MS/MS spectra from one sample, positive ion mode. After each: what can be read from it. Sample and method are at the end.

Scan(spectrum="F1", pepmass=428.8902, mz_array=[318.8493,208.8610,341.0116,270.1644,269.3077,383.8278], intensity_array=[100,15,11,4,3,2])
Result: Likely inorganic or metal-containing ion. tR 14 s.

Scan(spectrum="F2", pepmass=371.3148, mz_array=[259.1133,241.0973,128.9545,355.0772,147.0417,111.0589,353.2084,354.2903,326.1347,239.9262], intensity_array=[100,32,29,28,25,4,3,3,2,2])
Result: The ion is C22H43O4+. This scan alone may not settle the call. Some main peaks are unassigned, so the spectrum may be mixed. tR 17 s.

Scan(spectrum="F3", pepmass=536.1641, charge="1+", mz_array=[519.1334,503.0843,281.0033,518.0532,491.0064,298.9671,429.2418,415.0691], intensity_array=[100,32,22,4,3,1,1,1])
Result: Likely siloxane background ion. This scan alone may not settle the call. tR 18 s.

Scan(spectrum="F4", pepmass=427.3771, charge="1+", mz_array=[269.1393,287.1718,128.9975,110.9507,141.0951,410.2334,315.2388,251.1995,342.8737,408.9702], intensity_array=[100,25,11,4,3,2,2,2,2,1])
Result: The ion is C26H51O4+. This scan alone may not settle the call. Some main peaks are unassigned, so the spectrum may be mixed. tR 24 s.

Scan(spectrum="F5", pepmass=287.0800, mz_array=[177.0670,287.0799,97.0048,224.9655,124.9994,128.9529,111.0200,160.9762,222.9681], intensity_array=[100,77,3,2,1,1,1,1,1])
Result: Tentative composition C9H21O6P2+. tR 24 s.
Chance of each structure for C9H20O6P2 [M+H]+: CCC1(COP(C)(=O)OC)COP(C)(=O)OC1, p=29%; other, p=71%

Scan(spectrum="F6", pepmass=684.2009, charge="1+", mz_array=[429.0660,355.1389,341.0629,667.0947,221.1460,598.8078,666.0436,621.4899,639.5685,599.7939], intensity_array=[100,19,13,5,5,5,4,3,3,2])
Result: Likely siloxane background ion. This scan alone may not settle the call. tR 42 s.

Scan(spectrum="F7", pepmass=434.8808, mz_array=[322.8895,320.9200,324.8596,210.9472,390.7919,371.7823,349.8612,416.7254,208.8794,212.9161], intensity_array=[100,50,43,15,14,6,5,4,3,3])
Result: Likely inorganic or metal-containing ion. tR 43 s.

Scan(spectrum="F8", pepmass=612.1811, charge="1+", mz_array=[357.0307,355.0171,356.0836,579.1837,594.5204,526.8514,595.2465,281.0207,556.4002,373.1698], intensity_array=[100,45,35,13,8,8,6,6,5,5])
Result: Candidate ion formulas, none certain: C27H35NO13P+, score 0.09. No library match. tR 50 s.

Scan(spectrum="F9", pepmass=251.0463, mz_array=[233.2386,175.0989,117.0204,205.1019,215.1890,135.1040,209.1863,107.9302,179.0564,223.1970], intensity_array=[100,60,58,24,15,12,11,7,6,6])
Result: Likely inorganic or metal-containing ion. This scan alone may not settle the call. tR 52 s.

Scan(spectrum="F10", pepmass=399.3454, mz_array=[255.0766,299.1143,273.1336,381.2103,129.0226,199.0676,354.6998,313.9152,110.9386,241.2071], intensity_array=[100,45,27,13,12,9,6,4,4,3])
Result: The ion is C24H47O4+. This scan alone may not settle the call. Some main peaks are unassigned, so the spectrum may be mixed. tR 62 s.

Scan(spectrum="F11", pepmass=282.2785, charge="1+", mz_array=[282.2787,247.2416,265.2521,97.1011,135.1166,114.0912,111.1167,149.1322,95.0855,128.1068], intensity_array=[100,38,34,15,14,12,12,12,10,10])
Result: Losses from the precursor: NH3 to 265.2521, H2O + NH3 to 247.2416. A weak lead: FA 18:1 amide, C18H35NO, [M+H]+. tR 68 s.

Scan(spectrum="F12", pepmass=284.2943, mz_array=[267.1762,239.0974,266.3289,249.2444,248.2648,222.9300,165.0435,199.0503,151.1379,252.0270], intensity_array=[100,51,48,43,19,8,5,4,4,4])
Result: Tentative composition C18H38NO+. tR 70 s.

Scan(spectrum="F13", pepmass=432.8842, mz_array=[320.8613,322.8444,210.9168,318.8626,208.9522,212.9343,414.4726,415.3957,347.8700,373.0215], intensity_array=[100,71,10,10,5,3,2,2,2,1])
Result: Likely inorganic or metal-containing ion. This scan alone may not settle the call. tR 74 s.

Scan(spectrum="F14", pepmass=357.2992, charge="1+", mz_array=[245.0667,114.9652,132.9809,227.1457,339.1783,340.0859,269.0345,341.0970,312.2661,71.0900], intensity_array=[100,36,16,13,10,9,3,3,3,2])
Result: The ion is C21H41O4+. This scan alone may not settle the call. Some main peaks are unassigned, so the spectrum may be mixed. tR 78 s.

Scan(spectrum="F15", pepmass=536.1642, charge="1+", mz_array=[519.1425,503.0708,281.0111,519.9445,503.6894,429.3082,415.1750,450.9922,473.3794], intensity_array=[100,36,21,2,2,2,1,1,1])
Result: Likely siloxane background ion. This scan alone may not settle the call. tR 81 s.

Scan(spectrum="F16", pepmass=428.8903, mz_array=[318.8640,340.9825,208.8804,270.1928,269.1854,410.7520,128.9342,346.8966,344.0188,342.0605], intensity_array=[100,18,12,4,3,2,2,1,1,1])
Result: The ion is C9H16Cl6O4P+. This scan alone may not settle the call. tR 83 s.

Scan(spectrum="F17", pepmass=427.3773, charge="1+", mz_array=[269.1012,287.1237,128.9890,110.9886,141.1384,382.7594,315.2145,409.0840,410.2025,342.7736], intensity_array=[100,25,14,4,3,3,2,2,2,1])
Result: The ion is C26H51O4+. This scan alone may not settle the call. Some main peaks are unassigned, so the spectrum may be mixed. tR 86 s.

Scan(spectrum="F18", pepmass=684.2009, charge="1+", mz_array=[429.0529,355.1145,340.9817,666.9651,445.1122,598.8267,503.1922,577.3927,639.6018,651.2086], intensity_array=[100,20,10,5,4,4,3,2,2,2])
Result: Likely siloxane background ion. This scan alone may not settle the call. tR 107 s.

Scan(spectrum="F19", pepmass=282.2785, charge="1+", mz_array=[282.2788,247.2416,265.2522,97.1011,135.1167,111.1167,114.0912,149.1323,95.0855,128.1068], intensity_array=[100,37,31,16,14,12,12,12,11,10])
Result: Losses from the precursor: NH3 to 265.2522, H2O + NH3 to 247.2416. A weak lead: FA 18:1 amide, C18H35NO, [M+H]+. tR 133 s.

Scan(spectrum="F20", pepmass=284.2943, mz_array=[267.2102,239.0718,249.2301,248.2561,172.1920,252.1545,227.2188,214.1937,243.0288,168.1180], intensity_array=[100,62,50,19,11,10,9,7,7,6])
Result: Tentative composition C18H38NO+. tR 135 s.

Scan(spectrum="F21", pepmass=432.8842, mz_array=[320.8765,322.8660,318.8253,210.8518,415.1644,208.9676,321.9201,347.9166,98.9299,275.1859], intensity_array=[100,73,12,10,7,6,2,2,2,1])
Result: Likely inorganic or metal-containing ion. This scan alone may not settle the call. tR 139 s.

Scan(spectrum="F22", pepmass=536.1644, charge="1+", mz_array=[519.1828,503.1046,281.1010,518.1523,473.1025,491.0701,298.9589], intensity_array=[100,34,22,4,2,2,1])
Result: Likely siloxane background ion. This scan alone may not settle the call. tR 146 s.

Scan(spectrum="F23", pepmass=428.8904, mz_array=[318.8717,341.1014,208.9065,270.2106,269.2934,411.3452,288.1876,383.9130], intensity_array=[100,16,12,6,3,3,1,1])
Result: The ion is C9H16Cl6O4P+. This scan alone may not settle the call. Some main peaks are unassigned, so the spectrum may be mixed. tR 149 s.

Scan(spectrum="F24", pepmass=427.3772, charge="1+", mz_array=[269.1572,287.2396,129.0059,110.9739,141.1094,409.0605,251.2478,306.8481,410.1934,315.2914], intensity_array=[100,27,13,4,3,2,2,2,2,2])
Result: The ion is C26H51O4+. This scan alone may not settle the call. Some main peaks are unassigned, so the spectrum may be mixed. tR 151 s.

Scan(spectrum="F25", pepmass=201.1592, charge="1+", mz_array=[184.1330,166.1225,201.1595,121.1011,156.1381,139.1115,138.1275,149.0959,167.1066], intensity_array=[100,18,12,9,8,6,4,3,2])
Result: Losses from the precursor: NH3 to 184.1330, H2O + NH3 to 166.1225. Tentatively decanediamide, NC(=O)CCCCCCCCC(N)=O or a related isomer (C10H20N2O2, [M+H]+). Class: Fatty Acyls. tR 174 s.
Chance of each structure for C10H20N2O2 [M+H]+: decanediamide, NC(=O)CCCCCCCCC(N)=O, p=37%; 2-methylnonanediamide, CC(CCCCCCC(N)=O)C(N)=O, p=3%; other, p=60%

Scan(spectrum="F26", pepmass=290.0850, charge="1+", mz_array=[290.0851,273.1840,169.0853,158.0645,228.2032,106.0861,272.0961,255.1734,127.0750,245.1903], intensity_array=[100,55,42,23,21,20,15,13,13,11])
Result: Fragments with one fitting formula: 106.0861 C4H12NO2+. No confident formula. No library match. tR 196 s.

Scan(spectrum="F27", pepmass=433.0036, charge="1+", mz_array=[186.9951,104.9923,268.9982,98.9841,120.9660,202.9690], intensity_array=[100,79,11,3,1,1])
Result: Reads as salt cluster ion (C10H15O10Na6+). tR 203 s.

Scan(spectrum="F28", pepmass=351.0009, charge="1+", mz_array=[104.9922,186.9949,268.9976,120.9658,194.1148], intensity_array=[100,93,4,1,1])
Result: Reads as salt cluster ion (C8H12O8Na5+). tR 203 s.

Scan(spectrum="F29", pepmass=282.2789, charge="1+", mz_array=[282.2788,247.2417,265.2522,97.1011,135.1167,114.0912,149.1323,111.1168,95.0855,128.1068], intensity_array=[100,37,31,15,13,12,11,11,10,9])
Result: Losses from the precursor: NH3 to 265.2522, H2O + NH3 to 247.2417. A weak lead: FA 18:1 amide, C18H35NO, [M+H]+. tR 209 s.

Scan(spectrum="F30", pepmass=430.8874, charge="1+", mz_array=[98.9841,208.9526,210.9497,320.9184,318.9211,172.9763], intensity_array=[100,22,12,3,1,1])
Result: Likely inorganic or metal-containing ion. tR 215 s.

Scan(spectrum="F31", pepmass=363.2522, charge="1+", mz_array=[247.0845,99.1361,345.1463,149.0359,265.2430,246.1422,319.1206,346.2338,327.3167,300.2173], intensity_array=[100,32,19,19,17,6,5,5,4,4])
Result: Tentative composition C22H35O4+. This scan alone may not settle the call. Some main peaks are unassigned, so the spectrum may be mixed. tR 229 s.

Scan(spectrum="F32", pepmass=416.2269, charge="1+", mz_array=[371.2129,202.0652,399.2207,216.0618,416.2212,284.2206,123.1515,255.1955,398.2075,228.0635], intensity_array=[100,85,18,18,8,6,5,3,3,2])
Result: The ion is C20H34NO8+. This scan alone may not settle the call. Some main peaks are unassigned, so the spectrum may be mixed. tR 234 s.

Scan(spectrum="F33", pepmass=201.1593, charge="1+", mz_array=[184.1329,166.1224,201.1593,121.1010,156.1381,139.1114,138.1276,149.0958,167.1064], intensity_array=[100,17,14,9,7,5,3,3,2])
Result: Losses from the precursor: NH3 to 184.1329, H2O + NH3 to 166.1224. Tentatively decanediamide, NC(=O)CCCCCCCCC(N)=O or a related isomer (C10H20N2O2, [M+H]+). Class: Fatty Acyls. tR 239 s.
Chance of each structure for C10H20N2O2 [M+H]+: decanediamide, NC(=O)CCCCCCCCC(N)=O, p=37%; 2-methylnonanediamide, CC(CCCCCCC(N)=O)C(N)=O, p=3%; other, p=60%

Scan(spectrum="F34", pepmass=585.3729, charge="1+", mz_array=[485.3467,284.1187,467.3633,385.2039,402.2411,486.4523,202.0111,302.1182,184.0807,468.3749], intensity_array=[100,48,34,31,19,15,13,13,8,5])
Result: Tentative composition C30H53N2O9+. This scan alone may not settle the call. tR 243 s.

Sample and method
Organism: Mus musculus
MS platform: LTQ Orbitrap Velos
Strain: C57BL/6J
Time: 4 days
Material: brain cortex
Method: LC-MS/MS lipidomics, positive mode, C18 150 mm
Extract: MPLEx chloroform/methanol, lipid phase
Treatment: mock (PBS)
Study: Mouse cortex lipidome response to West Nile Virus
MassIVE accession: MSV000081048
